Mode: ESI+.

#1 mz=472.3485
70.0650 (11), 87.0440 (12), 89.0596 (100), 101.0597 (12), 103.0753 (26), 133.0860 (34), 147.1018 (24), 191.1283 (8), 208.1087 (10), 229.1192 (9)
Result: Tentative composition C22H50NO9+. This spectrum alone may not be enough to confirm it. It comes off at 5.3 min.
Peak assignments: 87.0440 C4H7O2+; 89.0596 C4H9O2+; 101.0597 C5H9O2+; 103.0753 C5H11O2+; 147.1018 C7H15O3+; 191.1283 C9H19O4+; 208.1087 C12H16O3+•
Structure candidates for C22H46O9 [M+NH4]+, most likely first: CCCCCCOCCOCCOCCOCCOCCOCCOCCOCCO 0.08; CCC(C)CCOCCOCCOCCOCCOCCOCCOCCOCCO 0.04; something else 0.88

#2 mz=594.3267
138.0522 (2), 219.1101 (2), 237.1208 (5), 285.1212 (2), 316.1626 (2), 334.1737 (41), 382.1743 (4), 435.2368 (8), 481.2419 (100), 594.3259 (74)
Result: Tentatively CC(C)CC(NC(=O)C(Cc1ccccc1)NC(=O)C1CCCN1C(=O)C1CCCN1C(=O)C(N)C(C)C)C(=O)O or a related isomer (C30H45N5O6, [M+Na]+). Class: Polypeptides. It comes off at 5.3 min.
Peak assignments: 237.1208 C10H18N2NaO3+; 334.1737 C15H25N3NaO4+; 382.1743 C19H25N3NaO4+; 435.2368 C23H32N4NaO3+; 481.2419 C24H34N4NaO5+; 594.3259 precursor
Structure candidates for C30H45N5O6 [M+Na]+, most likely first: CC(C)CC(NC(=O)C(Cc1ccccc1)NC(=O)C1CCCN1C(=O)C1CCCN1C(=O)C(N)C(C)C)C(=O)O 0.37; CCC(C)C(NC(=O)C(Cc1ccccc1)NC(=O)C1CCCN1C(=O)C1CCCN1C(=O)C(N)C(C)C)C(=O)O (in silico) 0.07; something else 0.56

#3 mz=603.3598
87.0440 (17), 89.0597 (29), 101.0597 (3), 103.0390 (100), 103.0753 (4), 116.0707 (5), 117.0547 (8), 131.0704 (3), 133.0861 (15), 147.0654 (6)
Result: Tentative composition C27H55O14+. It comes off at 5.4 min.
Peak assignments: 87.0440 C4H7O2+; 89.0597 C4H9O2+; 103.0390 C4H7O3+; 117.0547 C5H9O3+; 147.0654 C6H11O4+

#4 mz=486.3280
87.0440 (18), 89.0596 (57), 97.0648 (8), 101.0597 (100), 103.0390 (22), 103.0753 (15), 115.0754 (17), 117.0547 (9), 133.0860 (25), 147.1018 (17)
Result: Tentative composition C22H48NO10+. It comes off at 5.4 min.
Peak assignments: 87.0440 C4H7O2+; 89.0596 C4H9O2+; 97.0648 C6H9O+; 101.0597 C5H9O2+; 103.0390 C4H7O3+; 103.0753 C5H11O2+; 115.0754 C6H11O2+; 117.0547 C5H9O3+; 147.1018 C7H15O3+

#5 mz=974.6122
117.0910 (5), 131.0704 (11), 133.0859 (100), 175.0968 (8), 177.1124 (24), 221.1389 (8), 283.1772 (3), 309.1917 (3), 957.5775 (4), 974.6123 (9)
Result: Fragments with one fitting formula: 131.0704 C6H11O3+. It comes off at 5.5 min.

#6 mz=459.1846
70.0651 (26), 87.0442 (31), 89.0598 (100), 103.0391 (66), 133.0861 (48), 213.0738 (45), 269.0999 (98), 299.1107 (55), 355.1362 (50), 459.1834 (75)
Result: Fragments with one fitting formula: 103.0391 C4H7O3+, 89.0598 C4H9O2+, 87.0442 C4H7O2+, 70.0651 C4H8N+. Commonly read as 89.0598 (polyethylene glycol unit), 70.0651 (proline immonium), though other structures fit. It comes off at 5.5 min.

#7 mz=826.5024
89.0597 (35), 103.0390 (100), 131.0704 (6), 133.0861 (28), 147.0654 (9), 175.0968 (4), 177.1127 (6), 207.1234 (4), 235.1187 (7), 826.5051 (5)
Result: Fragments with one fitting formula: 147.0654 C6H11O4+, 131.0704 C6H11O3+, 103.0390 C4H7O3+, 89.0597 C4H9O2+. Commonly read as 89.0597 (polyethylene glycol unit), though other structures fit. It comes off at 5.5 min.

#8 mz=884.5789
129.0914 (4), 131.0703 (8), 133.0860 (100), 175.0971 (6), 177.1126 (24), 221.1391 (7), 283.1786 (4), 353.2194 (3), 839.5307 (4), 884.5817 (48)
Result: Fragments with one fitting formula: 131.0703 C6H11O3+. It comes off at 5.5 min.

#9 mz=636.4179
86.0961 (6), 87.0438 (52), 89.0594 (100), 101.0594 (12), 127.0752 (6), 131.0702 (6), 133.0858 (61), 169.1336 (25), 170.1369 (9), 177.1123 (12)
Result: Tentative composition C28H62NO14+. This spectrum alone may not be enough to confirm it. It comes off at 5.6 min.
Peak assignments: 87.0438 C4H7O2+; 89.0594 C4H9O2+; 101.0594 C5H9O2+; 127.0752 C7H11O2+; 131.0702 C6H11O3+
Structure candidates for C28H58O14 [M+NH4]+, most likely first: COCCOCCOCCOCCOCCOCCOCCOCCOCCOCCOCCOCCOCCOC 0.30; something else 0.70

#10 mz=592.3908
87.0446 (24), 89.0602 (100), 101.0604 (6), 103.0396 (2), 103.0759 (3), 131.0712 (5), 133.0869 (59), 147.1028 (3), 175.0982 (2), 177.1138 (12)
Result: C26H58NO13+; most likely C26H54O13 as [M+NH4]+. No structure assigned. Class: Organooxygen compounds. It comes off at 5.6 min.
Peak assignments: 87.0446 C4H7O2+; 89.0602 C4H9O2+; 101.0604 C5H9O2+; 131.0712 C6H11O3+
Structure candidates for C26H54O13 [M+NH4]+, most likely first: CCOCCOCCOCCOCCOCCOCCOCCOCCOCCOCCOCCOCCO 0.43; OCCOCCOCCOCCOCCOCCCCOCCOCCOCCOCCOCCOCCO 0.05; something else 0.52

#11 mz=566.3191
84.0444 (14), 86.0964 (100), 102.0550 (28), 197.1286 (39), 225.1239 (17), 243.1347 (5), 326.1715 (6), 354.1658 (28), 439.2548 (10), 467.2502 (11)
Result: Tentative composition C27H44N5O8+. It comes off at 5.6 min.
Peak assignments: 84.0444 C4H6NO+; 86.0964 C5H12N+; 102.0550 C4H8NO2+; 197.1286 C10H17N2O2+; 225.1239 C11H17N2O3+; 243.1347 C11H19N2O4+; 326.1715 C15H24N3O5+; 354.1658 C16H24N3O6+; 439.2548 C21H35N4O6+; 467.2502 C22H35N4O7+

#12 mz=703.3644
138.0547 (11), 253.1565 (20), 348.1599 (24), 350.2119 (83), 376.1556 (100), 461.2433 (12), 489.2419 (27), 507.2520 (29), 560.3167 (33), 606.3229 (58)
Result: C32H52N6NaO10+; most likely C32H52N6O10 as [M+Na]+. No structure assigned. Another ion of the same compound would help confirm this. It comes off at 5.6 min.
Peak assignments: 138.0547 C7H8NO2+; 253.1565 C16H22NaO+; 348.1599 C22H22NO3+; 350.2119 C23H28NO2+

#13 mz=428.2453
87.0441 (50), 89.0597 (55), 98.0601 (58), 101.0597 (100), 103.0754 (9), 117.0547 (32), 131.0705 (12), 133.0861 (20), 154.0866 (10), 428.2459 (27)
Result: Tentative composition C25H34NO5+. It comes off at 5.7 min.
Peak assignments: 87.0441 C4H7O2+; 98.0601 C5H8NO+; 101.0597 C5H9O2+; 103.0754 C5H11O2+; 117.0547 C5H9O3+; 131.0705 C6H11O3+; 154.0866 C8H12NO2+; 428.2459 precursor

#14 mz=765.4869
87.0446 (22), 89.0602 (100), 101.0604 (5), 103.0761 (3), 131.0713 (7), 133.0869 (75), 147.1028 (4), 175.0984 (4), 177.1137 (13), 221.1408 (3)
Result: Fragments with one fitting formula: 89.0602 C4H9O2+, 87.0446 C4H7O2+. Commonly read as 89.0602 (polyethylene glycol unit), though other structures fit. It comes off at 5.7 min.

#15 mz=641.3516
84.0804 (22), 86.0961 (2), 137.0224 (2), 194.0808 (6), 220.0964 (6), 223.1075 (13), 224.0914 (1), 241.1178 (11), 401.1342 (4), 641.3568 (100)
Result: Fragments with one fitting formula: 86.0961 C5H12N+, 84.0804 C5H10N+. Commonly read as 84.0804 (lysine or pipecolate immonium), though other structures fit. It comes off at 5.7 min.

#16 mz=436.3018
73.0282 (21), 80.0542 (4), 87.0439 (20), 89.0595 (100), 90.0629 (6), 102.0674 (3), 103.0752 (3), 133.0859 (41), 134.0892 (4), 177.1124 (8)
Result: Fragments with one fitting formula: 89.0595 C4H9O2+, 87.0439 C4H7O2+, 73.0282 C3H5O2+. Commonly read as 89.0595 (polyethylene glycol unit), though other structures fit. It comes off at 5.8 min.

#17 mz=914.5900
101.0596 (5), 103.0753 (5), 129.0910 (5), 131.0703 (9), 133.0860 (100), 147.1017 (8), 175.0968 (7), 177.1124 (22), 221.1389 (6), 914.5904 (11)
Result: C41H88NO20+; most likely C41H84O20 as [M+NH4]+. No structure assigned. Class: Organooxygen compounds. It comes off at 5.9 min.
Peak assignments: 101.0596 C5H9O2+; 103.0753 C5H11O2+; 129.0910 C7H13O2+; 131.0703 C6H11O3+; 147.1017 C7H15O3+; 175.0968 C8H15O4+; 221.1389 C10H21O5+; 914.5904 precursor
Structure candidates for C41H84O20 [M+NH4]+, most likely first: CCCOCCOCCOCCOCCOCCOCCOCCOCCOCCOCCOCCOCCOCCOCCOCCOCCOCCOCCOCCO 0.22; something else 0.78

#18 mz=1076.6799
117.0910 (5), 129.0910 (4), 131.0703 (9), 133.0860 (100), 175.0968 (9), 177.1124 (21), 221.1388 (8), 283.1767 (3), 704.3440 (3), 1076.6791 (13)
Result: Fragments with one fitting formula: 131.0703 C6H11O3+, 117.0910 C6H13O2+. It comes off at 5.9 min.

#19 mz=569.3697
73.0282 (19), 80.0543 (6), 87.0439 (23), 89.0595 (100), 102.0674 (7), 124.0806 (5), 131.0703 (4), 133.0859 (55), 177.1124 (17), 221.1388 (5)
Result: Ranked ion formulas (unconfirmed): C31H53O9+, score 0.69. The first would be C31H52O9 as [M+H]+. Assuming C31H53O9+: assigned ions: 87.0439 C4H7O2+, 73.0282 C3H5O2+. It comes off at 5.9 min.

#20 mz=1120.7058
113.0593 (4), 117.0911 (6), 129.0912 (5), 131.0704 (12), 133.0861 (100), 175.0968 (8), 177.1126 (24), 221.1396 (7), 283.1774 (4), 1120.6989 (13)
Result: Fragments with one fitting formula: 131.0704 C6H11O3+, 117.0911 C6H13O2+. It comes off at 6.0 min.

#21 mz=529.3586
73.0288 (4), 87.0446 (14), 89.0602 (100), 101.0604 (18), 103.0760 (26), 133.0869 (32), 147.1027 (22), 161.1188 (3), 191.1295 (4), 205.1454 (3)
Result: Tentative composition C25H53O11+. Class: Organooxygen compounds. It comes off at 6.0 min.
Peak assignments: 87.0446 C4H7O2+; 89.0602 C4H9O2+; 101.0604 C5H9O2+; 103.0760 C5H11O2+

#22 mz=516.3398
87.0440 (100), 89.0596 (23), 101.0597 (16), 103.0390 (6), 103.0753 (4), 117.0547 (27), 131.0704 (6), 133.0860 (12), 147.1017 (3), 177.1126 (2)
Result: Fragments with one fitting formula: 131.0704 C6H11O3+, 117.0547 C5H9O3+, 103.0390 C4H7O3+, 101.0597 C5H9O2+, 89.0596 C4H9O2+, 87.0440 C4H7O2+. Commonly read as 89.0596 (polyethylene glycol unit), though other structures fit. It comes off at 6.0 min.

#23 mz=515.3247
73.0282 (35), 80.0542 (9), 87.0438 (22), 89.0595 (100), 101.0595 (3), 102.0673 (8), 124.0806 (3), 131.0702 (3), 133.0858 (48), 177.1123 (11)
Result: Fragments with one fitting formula: 89.0595 C4H9O2+, 87.0438 C4H7O2+, 73.0282 C3H5O2+. Commonly read as 89.0595 (polyethylene glycol unit), though other structures fit. It comes off at 6.2 min.

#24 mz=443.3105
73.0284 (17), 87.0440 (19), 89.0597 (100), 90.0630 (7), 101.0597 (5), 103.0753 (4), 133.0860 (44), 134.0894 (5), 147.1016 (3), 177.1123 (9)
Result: Fragments with one fitting formula: 101.0597 C5H9O2+, 89.0597 C4H9O2+, 87.0440 C4H7O2+, 73.0284 C3H5O2+. Commonly read as 89.0597 (polyethylene glycol unit), though other structures fit. It comes off at 6.2 min.

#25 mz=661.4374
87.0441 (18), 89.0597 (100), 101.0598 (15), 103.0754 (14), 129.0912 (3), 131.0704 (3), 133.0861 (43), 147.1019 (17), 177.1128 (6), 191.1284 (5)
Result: Tentative composition C31H65O14+. Another ion of the same compound would help confirm this. It comes off at 6.2 min.
Peak assignments: 87.0441 C4H7O2+; 89.0597 C4H9O2+; 101.0598 C5H9O2+; 103.0754 C5H11O2+; 147.1019 C7H15O3+; 191.1284 C9H19O4+

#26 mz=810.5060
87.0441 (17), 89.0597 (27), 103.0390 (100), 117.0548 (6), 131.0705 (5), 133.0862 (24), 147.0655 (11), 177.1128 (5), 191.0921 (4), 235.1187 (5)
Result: Fragments with one fitting formula: 147.0655 C6H11O4+, 117.0548 C5H9O3+, 103.0390 C4H7O3+, 89.0597 C4H9O2+, 87.0441 C4H7O2+. Commonly read as 89.0597 (polyethylene glycol unit), though other structures fit. It comes off at 6.2 min.

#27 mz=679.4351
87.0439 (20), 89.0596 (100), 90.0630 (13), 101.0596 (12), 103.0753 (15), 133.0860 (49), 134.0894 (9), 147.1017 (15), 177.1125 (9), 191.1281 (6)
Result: Fragments with one fitting formula: 147.1017 C7H15O3+, 103.0753 C5H11O2+, 101.0596 C5H9O2+, 89.0596 C4H9O2+, 87.0439 C4H7O2+. Commonly read as 89.0596 (polyethylene glycol unit), though other structures fit. It comes off at 6.2 min.

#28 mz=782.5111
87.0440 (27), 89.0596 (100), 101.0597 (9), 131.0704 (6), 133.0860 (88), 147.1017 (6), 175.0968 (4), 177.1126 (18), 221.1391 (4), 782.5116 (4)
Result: Tentative composition C35H76NO17+. It comes off at 6.3 min.
Peak assignments: 87.0440 C4H7O2+; 89.0596 C4H9O2+; 101.0597 C5H9O2+; 131.0704 C6H11O3+; 147.1017 C7H15O3+; 175.0968 C8H15O4+; 221.1391 C10H21O5+; 782.5116 precursor

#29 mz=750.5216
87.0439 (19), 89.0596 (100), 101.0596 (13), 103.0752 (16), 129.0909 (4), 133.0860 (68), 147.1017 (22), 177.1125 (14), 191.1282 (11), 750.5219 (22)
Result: Fragments with one fitting formula: 147.1017 C7H15O3+, 103.0752 C5H11O2+, 101.0596 C5H9O2+, 89.0596 C4H9O2+, 87.0439 C4H7O2+. Commonly read as 89.0596 (polyethylene glycol unit), though other structures fit. It comes off at 6.3 min.

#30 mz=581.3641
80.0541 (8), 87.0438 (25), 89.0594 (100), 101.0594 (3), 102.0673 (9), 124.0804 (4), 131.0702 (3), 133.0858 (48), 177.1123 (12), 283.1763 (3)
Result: Fragments with one fitting formula: 89.0594 C4H9O2+, 87.0438 C4H7O2+. Commonly read as 89.0594 (polyethylene glycol unit), though other structures fit. It comes off at 6.3 min.

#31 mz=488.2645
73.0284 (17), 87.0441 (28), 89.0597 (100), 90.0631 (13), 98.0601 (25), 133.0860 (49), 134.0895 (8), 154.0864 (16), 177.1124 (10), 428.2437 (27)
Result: Tentative composition C27H38NO7+. It comes off at 6.4 min.
Peak assignments: 73.0284 C3H5O2+; 87.0441 C4H7O2+; 98.0601 C5H8NO+; 154.0864 C8H12NO2+; 428.2437 C25H34NO5+

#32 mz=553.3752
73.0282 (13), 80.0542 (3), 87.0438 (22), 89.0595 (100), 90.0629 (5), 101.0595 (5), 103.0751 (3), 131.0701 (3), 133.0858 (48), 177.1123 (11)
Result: Ranked ion formulas (unconfirmed): C31H53O8+, score 0.73. Assuming C31H53O8+: main product ions: 101.0595 C5H9O2+, 87.0438 C4H7O2+, 73.0282 C3H5O2+. It comes off at 6.4 min.

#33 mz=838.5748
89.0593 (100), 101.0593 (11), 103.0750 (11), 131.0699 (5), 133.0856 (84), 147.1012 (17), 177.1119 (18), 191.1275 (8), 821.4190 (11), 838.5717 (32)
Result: Fragments with one fitting formula: 147.1012 C7H15O3+, 131.0699 C6H11O3+, 103.0750 C5H11O2+, 101.0593 C5H9O2+, 89.0593 C4H9O2+. Commonly read as 89.0593 (polyethylene glycol unit), though other structures fit. It comes off at 6.5 min.

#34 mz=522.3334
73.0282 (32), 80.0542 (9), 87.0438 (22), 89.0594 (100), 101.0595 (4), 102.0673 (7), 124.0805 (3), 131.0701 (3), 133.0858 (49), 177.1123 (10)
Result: Fragments with one fitting formula: 89.0594 C4H9O2+, 87.0438 C4H7O2+, 73.0282 C3H5O2+. Commonly read as 89.0594 (polyethylene glycol unit), though other structures fit. It comes off at 6.5 min.

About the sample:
Source: Burkholderia
Mass spectrometer: Orbitrap ID-X
This injection: method: Orbitrap ID-X LC-MS/MS; medium: M9; extract: XAD resin
Dataset: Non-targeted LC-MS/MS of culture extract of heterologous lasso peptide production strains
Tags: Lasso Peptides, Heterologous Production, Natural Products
